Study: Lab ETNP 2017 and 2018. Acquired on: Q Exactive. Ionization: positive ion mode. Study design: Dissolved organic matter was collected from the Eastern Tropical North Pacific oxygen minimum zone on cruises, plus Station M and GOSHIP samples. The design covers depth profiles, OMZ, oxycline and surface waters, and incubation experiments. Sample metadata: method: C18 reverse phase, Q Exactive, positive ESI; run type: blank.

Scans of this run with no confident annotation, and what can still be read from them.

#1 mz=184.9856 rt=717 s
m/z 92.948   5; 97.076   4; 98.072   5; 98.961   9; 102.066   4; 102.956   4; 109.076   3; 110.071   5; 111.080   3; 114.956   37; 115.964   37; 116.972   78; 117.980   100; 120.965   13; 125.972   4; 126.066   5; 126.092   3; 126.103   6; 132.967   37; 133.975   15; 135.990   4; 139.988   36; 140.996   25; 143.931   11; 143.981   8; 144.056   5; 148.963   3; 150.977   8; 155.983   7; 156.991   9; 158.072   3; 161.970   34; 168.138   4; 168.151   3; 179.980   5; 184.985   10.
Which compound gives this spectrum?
Likely inorganic or metal-containing ion.

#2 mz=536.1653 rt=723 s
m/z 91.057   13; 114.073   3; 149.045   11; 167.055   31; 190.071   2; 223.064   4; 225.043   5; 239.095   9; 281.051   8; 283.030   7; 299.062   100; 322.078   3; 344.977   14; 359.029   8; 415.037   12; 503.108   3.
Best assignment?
Likely siloxane background ion.

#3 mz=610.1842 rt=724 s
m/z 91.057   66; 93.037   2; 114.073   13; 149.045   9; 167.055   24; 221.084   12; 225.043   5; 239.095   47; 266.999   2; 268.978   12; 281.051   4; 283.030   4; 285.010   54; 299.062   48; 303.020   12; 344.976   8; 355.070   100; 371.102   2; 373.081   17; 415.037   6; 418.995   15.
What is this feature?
Likely siloxane background ion.

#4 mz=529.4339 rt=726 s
m/z 85.076   2 C4H9N2+; 89.060   1; 101.072   1; 180.007   1; 247.178   13 C13H24N2NaO+; 266.173   13 C13H25NNaO3+; 529.434   100 C31H58N2NaO3+ precursor.
What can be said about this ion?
C31H58N2NaO3+; most likely C31H58N2O3 as [M+Na]+. No structure assigned. Another ion of the same compound would help confirm this.

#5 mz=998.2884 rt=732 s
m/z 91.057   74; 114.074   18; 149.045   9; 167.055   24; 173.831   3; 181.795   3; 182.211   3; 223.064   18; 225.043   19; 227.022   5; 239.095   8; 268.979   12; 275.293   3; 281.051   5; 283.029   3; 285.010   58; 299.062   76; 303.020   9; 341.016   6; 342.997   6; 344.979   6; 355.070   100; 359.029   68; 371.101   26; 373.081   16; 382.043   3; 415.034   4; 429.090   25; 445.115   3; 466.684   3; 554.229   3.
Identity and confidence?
Likely siloxane background ion.

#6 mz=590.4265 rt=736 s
m/z 85.101   19 C6H13+; 87.044   17 C4H7O2+; 89.060   100; 91.054   6 C7H7+; 105.863   4; 117.070   4 C9H9+; 121.065   31 C8H9O+; 131.071   10 C6H11O3+; 133.086   82; 135.080   6 C9H11O+; 135.115   5; 147.080   12 C10H11O+; 165.091   20 C10H13O2+; 177.112   26; 209.117   10 C12H17O3+; 217.745   5; 221.139   6; 247.206   31 C17H27O+; 291.232   48 C19H31O2+; 335.261   6; 386.183   22; 447.262   8; 454.165   6; 521.724   5; 573.395   11.
What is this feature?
[M+NH4]+ of C31H56O9; a weak lead is CCCCCCCCCc1ccc(OCCOCCOCCOCCOCCOCCOCCOCCO)cc1 or something close to it. Likely class: Phenol ethers.
Structure candidates for C31H56O9 [M+NH4]+, most likely first: CCCCCCCCCc1ccc(OCCOCCOCCOCCOCCOCCOCCOCCO)cc1, p=30%; CCCCCCC(C)(C)c1ccc(OCCOCCOCCOCCOCCOCCOCCOCCO)cc1, p=20%; none of these, p=50%

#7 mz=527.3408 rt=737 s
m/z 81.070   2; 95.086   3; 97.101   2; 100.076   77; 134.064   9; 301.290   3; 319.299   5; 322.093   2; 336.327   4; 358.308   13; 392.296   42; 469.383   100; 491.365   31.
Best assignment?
Mass differences fit HCl to 491.365. Small ions: 100.076 C5H10NO+.

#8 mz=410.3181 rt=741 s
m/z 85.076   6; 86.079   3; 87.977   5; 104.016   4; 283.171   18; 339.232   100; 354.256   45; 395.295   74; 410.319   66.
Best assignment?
Mass differences fit C4H8 to 354.256. Small ions: 85.076 C4H9N2+.

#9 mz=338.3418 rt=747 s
m/z 79.054   9 C6H7+; 81.070   53 C6H9+; 83.086   85 C6H11+; 85.101   23 C6H13+; 86.060   11 C4H8NO+; 93.070   22 C7H9+; 95.085   56 C7H11+; 97.065   23 C6H9O+; 97.101   84 C7H13+; 100.076   26 C5H10NO+; 107.085   26 C8H11+; 109.101   38 C8H13+; 111.080   22 C7H11O+; 111.117   39 C8H15+; 114.091   28 C6H12NO+; 121.101   38 C9H13+; 123.117   20 C9H15+; 125.096   17 C8H13O+; 125.132   12 C9H17+; 128.107   18 C7H14NO+; 135.117   43 C10H15+; 137.132   9 C10H17+; 139.112   13 C9H15O+; 142.123   10 C8H16NO+; 149.132   31 C11H17+; 153.127   8 C10H17O+; 156.138   7 C9H18NO+; 163.148   17 C12H19+; 167.143   5 C11H19O+; 170.154   6 C10H20NO+; 177.164   10 C13H21+; 184.170   6 C11H22NO+; 191.179   7; 303.304   42 C22H39+; 321.315   47 C22H41O+; 338.342   100 C22H44NO+ precursor.
Annotation?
C22H44NO+; most likely C22H43NO as [M+H]+. No structure assigned. Likely class: Fatty Acyls.

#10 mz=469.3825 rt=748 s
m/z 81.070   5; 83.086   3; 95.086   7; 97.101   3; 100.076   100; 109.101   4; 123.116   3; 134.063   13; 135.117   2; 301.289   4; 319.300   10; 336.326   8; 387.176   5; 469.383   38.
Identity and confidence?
Tentative formulas, best first: C27H53N2O2S+, score 0.87. Top candidate: [M+H]+ of C27H52N2O2S. Under C27H53N2O2S+: fragment formulas: 336.326 C22H42NO+, 319.300 C22H39O+, 301.289 C22H37+, 134.063 C5H12NOS+, 100.076 C5H10NO+, 95.086 C7H11+, 81.070 C6H9+.

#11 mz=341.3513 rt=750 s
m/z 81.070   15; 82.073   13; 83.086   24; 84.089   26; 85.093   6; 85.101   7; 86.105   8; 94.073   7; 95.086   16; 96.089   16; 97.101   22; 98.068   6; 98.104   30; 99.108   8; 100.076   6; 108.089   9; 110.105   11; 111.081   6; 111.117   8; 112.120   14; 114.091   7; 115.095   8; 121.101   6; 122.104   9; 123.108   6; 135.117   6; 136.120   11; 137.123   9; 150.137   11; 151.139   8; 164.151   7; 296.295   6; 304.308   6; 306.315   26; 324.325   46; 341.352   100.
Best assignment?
Mass differences fit NH3 to 324.325, H2O + NH3 to 306.315. Small ions: 135.117 C10H15+, 121.101 C9H13+, 114.091 C6H12NO+, 111.117 C8H15+, 111.081 C7H11O+, 100.076 C5H10NO+, 97.101 C7H13+, 95.086 C7H11+, 85.101 C6H13+, 83.086 C6H11+, 81.070 C6H9+.

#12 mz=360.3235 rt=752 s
m/z 91.054   13 C7H7+; 119.086   100 C9H11+; 136.112   3; 240.268   18 C16H34N+; 268.300   6 C18H38N+; 360.324   36 C22H43NNaO+ precursor.
What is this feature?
A weak lead: FA 22:1 amide, C22H43NO, [M+Na]+. Another ion of the same compound would help confirm this.

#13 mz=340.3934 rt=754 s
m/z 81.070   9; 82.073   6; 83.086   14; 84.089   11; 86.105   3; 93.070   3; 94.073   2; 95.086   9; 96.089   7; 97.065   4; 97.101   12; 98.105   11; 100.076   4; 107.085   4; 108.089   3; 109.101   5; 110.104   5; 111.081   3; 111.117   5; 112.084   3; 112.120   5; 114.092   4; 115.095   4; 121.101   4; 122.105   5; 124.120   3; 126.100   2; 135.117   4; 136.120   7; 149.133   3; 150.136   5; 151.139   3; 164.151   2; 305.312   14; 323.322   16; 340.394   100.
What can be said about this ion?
Small ions: 135.117 C10H15+, 121.101 C9H13+, 114.092 C6H12NO+, 111.117 C8H15+, 111.081 C7H11O+, 109.101 C8H13+, 107.085 C8H11+, 100.076 C5H10NO+, 97.101 C7H13+, 97.065 C6H9O+, 95.086 C7H11+, 93.070 C7H9+, 83.086 C6H11+, 81.070 C6H9+.

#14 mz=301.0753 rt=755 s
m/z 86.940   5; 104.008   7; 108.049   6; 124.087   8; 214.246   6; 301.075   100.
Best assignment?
Tentative composition C14H13N4O2S+.

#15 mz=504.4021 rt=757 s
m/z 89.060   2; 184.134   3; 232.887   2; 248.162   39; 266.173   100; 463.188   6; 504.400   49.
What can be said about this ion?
Tentative formulas, best first: C29H55NNaO4+, score 0.10.

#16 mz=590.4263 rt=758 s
m/z 85.101   17 C6H13+; 87.044   16 C4H7O2+; 89.060   100; 105.081   5; 121.065   28 C8H9O+; 133.086   75; 140.072   5; 141.170   5; 147.081   19 C10H11O+; 165.091   22 C10H13O2+; 172.075   4 C11H10NO+; 177.112   20; 209.118   16 C12H17O3+; 247.206   28 C17H27O+; 273.222   6 C19H29O+; 285.971   5; 291.232   33 C19H31O2+; 298.180   6 C19H24NO2+; 360.362   6 C25H46N+; 386.181   23; 447.257   9; 510.424   7; 573.402   13 C31H57O9+.
What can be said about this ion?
[M+NH4]+ of C31H56O9; a weak lead is CCCCCCCCCc1ccc(OCCOCCOCCOCCOCCOCCOCCOCCO)cc1 or something close to it. Likely class: Phenol ethers.
Structure candidates for C31H56O9 [M+NH4]+, most likely first: CCCCCCCCCc1ccc(OCCOCCOCCOCCOCCOCCOCCOCCO)cc1, p=30%; CCCCCCC(C)(C)c1ccc(OCCOCCOCCOCCOCCOCCOCCOCCO)cc1, p=20%; none of these, p=50%
